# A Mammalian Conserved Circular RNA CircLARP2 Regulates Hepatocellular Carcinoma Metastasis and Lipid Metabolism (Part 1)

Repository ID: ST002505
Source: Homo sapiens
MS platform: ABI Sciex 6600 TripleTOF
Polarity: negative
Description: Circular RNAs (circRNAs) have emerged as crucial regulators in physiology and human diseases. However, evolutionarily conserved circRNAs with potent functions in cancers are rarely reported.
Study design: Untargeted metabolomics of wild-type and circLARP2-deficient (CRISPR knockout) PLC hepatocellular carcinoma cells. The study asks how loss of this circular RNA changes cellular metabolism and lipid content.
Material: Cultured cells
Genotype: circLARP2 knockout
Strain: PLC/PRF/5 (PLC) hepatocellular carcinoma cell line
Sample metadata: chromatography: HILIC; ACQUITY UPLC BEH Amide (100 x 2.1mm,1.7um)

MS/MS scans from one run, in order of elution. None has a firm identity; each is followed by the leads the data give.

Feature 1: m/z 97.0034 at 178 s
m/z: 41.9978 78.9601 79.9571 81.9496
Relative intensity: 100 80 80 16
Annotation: Reads as inorganic or metal-containing ion.

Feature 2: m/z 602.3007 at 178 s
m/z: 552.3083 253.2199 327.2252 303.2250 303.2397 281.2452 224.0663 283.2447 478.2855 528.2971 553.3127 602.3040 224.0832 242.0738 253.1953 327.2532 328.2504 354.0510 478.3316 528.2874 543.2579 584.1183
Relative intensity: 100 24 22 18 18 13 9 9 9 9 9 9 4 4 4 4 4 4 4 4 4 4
label: - - - - - - - - [C24H46ClNO4P-] - - [C30H50ClNO7P- precursor] - - [C19H25-] [C19H35O4-] [C18H34NO4-] [C12H18ClNO7P-] - - - -
Annotation: Tentatively the lipid LPC 22:6 (C30H50NO7P, [M+Cl]-). A better scan would help confirm this.

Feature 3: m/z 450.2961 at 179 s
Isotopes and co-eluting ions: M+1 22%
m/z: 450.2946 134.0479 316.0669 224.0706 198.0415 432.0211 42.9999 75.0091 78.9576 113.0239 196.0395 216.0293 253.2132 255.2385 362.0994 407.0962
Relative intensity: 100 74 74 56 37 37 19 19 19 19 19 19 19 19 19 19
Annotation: Small ions: 113.0239 C5H5O3-, 75.0091 C2H3O3-. Ranked ion formulas (unconfirmed): C24H40N3O5- (49% of fragment height).

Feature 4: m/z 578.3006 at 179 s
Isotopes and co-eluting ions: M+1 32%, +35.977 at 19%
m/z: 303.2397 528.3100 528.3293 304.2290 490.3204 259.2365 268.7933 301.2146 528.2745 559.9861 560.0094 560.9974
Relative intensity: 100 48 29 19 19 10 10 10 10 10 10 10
label: - - - [C19H30NO2-] [C26H50ClNO3P- loss of C2O4] - - [C20H29O2-] - - - -
Annotation: C28H50ClNO7P-; most likely C28H50NO7P as [M+Cl]-. No structure assigned. Class: Glycerophospholipids. A better scan would help confirm this.

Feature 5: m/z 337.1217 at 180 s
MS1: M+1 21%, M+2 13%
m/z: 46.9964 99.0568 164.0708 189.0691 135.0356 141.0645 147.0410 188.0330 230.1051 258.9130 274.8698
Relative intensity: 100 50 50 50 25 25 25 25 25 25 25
label: [CH3S-] [C4H7N2O-] [C9H10NO2-] [C7H13N2O2S-] - - [C4H7N2O4-] - [C13H14N2O2-•] - -
Annotation: C16H21N2O4S-; most likely C16H22N2O4S as [M-H]-. No structure assigned. A better scan would help confirm this.
Candidates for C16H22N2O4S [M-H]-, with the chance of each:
  0.27 N-acetyl-methionyl-phenylalanine, CSCCC(NC(C)=O)C(=O)NC(Cc1ccccc1)C(=O)O
  0.03 CSCCCC(NC=O)C(=O)NC(Cc1ccccc1)C(=O)O (in silico)
  0.70 other

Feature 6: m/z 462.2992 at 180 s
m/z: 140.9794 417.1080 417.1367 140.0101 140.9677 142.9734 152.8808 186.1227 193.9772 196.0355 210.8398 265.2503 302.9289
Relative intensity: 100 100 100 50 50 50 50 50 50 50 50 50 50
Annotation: Ion formula C23H45NO6P-; adduct and structure open. A better scan would help confirm this. The spectrum may be mixed.

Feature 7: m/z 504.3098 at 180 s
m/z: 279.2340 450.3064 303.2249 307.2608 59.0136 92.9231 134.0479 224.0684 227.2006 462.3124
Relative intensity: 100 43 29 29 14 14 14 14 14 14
label: [C18H31O2-] - - - [C2H3O2-] - - [C7H15NO5P-] [C14H27O2-] -
Annotation: Tentative composition C25H47NO7P-. The spectrum may be mixed.
Candidates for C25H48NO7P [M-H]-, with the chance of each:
  0.39 CCCCCC=CCC=CCCCCCCCC(=O)OC(CO)COP(=O)(O)OCCN(C)C
  0.61 other

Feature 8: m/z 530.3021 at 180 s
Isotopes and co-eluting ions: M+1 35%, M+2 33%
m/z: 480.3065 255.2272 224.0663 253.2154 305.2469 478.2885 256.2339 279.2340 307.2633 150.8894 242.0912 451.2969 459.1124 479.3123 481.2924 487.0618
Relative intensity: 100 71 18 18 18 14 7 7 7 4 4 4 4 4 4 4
label: - - - [C16H29O2-] - - - [C18H31O2-] - - - - - - - -
Annotation: Probably LPC 16:0, C24H50NO7P, as [M+Cl]-.

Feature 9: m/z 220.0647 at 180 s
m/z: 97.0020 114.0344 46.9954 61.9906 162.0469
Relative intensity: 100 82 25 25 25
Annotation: Ion formula C8H14NO4S-; adduct and structure open. A better scan would help confirm this. Some main peaks are unassigned, so the spectrum may be mixed.

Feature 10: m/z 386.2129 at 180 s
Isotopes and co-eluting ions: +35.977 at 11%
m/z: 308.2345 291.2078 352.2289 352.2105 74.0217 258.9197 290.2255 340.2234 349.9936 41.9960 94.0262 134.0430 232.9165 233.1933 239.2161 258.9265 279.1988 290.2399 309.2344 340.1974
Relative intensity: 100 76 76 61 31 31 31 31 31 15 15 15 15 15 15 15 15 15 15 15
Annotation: Tentative composition C18H32N3O4S-. A better scan would help confirm this. Some main peaks are unassigned, so the spectrum may be mixed.

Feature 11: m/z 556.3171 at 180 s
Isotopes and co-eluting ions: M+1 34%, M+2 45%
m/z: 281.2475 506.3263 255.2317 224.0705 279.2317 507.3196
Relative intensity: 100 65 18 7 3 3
label: [C18H33O2-] - [C16H31O2-] - - -
Annotation: Tentatively the lipid LPC 18:1 (C26H52NO7P, [M+Cl]-).

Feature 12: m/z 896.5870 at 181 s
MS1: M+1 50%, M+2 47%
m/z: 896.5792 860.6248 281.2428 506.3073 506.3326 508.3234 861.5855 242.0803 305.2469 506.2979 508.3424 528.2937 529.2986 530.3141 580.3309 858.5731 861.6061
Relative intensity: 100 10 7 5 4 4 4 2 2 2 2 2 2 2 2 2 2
label: [C46H87ClNO13- precursor] - - - [C25H48NO9-] - - - [C20H33O2-] [C24H44NO10-] [C26H51ClNO6-] [C24H47ClNO9-] - [C23H48NO12-] [C27H50NO12-] [C43H85ClNO13- loss of C3H2] -
Annotation: Tentative composition C46H87ClNO13-. This ion alone may not settle the call.

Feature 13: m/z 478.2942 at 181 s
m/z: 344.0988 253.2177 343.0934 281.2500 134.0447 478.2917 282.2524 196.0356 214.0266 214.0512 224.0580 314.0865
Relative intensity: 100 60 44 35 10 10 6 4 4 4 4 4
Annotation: Ion formula C23H45NO7P-; adduct and structure open. A better scan would help confirm this. Some main peaks are unassigned, so the spectrum may be mixed.

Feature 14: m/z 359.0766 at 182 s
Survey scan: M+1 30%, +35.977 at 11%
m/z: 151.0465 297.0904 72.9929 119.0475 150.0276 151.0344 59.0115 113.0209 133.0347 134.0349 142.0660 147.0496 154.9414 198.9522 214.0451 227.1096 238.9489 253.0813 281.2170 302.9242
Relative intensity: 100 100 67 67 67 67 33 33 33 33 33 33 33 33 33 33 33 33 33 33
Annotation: Ion formula C18H15O8-; adduct and structure open. A better scan would help confirm this. Some main peaks are unassigned, so the spectrum may be mixed.

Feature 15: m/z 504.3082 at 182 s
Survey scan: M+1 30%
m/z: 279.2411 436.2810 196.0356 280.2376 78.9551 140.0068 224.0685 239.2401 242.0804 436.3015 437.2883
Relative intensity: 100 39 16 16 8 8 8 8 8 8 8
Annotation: Tentative composition C25H47NO7P-. A better scan would help confirm this.
